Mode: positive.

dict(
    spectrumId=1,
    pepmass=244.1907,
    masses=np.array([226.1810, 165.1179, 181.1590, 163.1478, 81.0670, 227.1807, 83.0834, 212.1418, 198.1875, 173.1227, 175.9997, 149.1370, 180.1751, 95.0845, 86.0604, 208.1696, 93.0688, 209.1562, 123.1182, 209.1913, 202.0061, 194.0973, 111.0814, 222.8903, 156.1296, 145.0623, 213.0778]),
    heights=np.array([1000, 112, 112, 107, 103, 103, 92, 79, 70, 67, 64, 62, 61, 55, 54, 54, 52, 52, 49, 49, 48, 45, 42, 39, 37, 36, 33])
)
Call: Ion formula C13H26NO3+; adduct and structure open. Retention 3.2 min.

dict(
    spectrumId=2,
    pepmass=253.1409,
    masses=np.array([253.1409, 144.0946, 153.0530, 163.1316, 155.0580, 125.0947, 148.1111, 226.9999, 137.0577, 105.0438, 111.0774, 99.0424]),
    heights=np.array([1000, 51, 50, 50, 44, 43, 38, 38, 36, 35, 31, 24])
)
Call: Ion formula C12H22NaO4+; adduct and structure open. Another ion of the same compound would help confirm this. Retention 3.2 min.

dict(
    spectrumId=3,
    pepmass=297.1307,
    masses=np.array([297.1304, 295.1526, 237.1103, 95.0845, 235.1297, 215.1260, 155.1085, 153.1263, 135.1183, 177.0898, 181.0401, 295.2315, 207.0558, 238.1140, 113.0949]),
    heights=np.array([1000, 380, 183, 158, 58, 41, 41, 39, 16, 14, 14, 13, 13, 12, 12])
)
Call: Ion C13H22NaO6+, likely [M+Na]+ of C13H22O6; structure open. Retention 3.3 min.

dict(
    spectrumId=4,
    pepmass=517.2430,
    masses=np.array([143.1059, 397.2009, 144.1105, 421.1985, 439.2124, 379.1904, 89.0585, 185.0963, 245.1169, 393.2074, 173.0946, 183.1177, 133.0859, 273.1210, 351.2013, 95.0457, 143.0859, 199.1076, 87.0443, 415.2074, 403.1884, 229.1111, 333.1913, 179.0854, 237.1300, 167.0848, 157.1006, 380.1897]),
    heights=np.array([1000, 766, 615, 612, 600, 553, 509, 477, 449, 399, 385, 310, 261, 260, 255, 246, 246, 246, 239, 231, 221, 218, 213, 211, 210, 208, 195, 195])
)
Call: Tentative composition C28H37O9+. (p = 0.87). Retention 3.3 min.
Peak assignments: 421.1985 C26H29O5+ (C2H8O4 lost); 403.1884 C26H27O4+ (C2H10O5 lost); 397.2009 C24H29O5+ (C4H8O4 lost); 379.1904 C24H27O4+ (C4H10O5 lost); 351.2013 C16H31O8+ (C12H6O lost); 245.1169 C15H17O3+; 185.0963 C13H13O+; 179.0854 C14H11+; 173.0946 C12H13O+; 167.0848 C13H11+; 157.1006 C12H13+; 143.1059 C8H15O2+; 143.0859 C11H11+; 133.0859 C6H13O3+; 89.0585 C4H9O2+; 87.0443 C4H7O2+

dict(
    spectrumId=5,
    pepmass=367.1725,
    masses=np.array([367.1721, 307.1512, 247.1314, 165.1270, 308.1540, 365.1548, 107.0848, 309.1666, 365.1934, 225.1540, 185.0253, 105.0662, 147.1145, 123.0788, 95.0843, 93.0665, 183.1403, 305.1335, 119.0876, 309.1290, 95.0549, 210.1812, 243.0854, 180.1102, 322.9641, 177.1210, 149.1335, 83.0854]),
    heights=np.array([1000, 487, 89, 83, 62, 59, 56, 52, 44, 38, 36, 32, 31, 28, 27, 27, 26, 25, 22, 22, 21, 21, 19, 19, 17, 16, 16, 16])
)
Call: Ion C17H28NaO7+, likely [M+Na]+ of C17H28O7; structure open. (p = 0.88). Retention 3.3 min.
Peak assignments: 367.1721 precursor; 309.1666 C15H26NaO5+ (C2H2O2 lost); 309.1290 C14H22NaO6+ (C3H6O lost); 307.1512 C15H24NaO5+ (C2H4O2 lost); 305.1335 C15H22NaO5+ (C2H6O2 lost); 247.1314 C15H19O3+ (C2H9NaO4 lost); 165.1270 C11H17O+; 107.0848 C8H11+; 95.0843 C7H11+

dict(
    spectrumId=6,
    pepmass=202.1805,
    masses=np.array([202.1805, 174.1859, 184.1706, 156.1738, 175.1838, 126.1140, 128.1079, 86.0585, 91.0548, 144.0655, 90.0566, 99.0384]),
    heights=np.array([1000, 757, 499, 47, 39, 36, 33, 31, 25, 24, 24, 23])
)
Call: Ion formula C11H24NO2+; adduct and structure open. A better scan would help confirm this. Retention 3.3 min.

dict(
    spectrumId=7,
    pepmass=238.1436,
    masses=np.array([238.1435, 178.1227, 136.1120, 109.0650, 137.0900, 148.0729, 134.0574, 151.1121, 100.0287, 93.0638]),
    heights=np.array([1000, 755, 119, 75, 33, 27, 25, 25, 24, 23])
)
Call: Ion C13H20NO3+, likely [M+H]+ of C13H19NO3; structure open. A better scan would help confirm this. (p = 0.83). Retention 3.4 min.
Peak assignments: 238.1435 precursor; 178.1227 C11H16NO+ (C2H4O2 lost); 136.1120 C9H14N+ (C4H6O3 lost); 109.0650 C7H9O+ (C6H11NO2 lost)

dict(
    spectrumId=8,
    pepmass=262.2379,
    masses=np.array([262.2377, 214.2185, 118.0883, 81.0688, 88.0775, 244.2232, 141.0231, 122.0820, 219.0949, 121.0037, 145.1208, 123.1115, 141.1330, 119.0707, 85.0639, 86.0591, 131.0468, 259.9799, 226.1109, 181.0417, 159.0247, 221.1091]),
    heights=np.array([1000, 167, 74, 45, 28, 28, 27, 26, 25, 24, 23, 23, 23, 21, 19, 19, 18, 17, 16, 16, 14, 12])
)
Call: Tentative composition C14H32NO3+. A better scan would help confirm this. Retention 3.4 min.

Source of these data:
Organism or sample type: Homo sapiens
Acquired on: maXis
Method: RP C18 LC-MS/MS positive, maXis qTOF
Material: feces (swab extract)
Extract: 90% ethanol
Dataset: AMG 500 antibiotics 09222016
